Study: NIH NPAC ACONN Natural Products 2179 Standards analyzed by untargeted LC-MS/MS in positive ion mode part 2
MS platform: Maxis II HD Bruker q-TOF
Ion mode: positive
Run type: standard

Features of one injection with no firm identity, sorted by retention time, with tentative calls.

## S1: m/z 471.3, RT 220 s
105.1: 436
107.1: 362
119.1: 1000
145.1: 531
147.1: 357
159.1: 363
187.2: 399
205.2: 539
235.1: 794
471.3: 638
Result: C29H43O5+; most likely C29H42O5 as [M+H]+. No structure assigned. Estimated probability 0.82.

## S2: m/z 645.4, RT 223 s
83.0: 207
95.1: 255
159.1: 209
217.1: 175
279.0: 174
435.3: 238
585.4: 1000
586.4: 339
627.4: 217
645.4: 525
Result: Ion formula probably C37H57O9+. This ion alone may not settle the call. Estimated probability 0.57.

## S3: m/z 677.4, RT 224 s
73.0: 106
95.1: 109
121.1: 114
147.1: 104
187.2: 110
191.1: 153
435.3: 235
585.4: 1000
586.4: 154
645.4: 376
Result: Ion formula probably C38H61O10+. Estimated probability 0.59.
Ranked candidates for C38H60O10 [M+H]+: CCC(=O)OC(C)(C)C1OC23OC1CC(C)C2C1(C)CCC24CC25CCC(OC2OCC(O)C(O)C2O)C(C)(C)C5CCC4C1(C)C3O 19%; CC(=O)OC1C(C)OC(OCC2(C)C(O)CC(O)C3(C)C2CCC2(C)C3CC=C3C4CC(C)(C(=O)O)CCC4(C)CCC32C)C(O)C1O 8%; none of these 73%
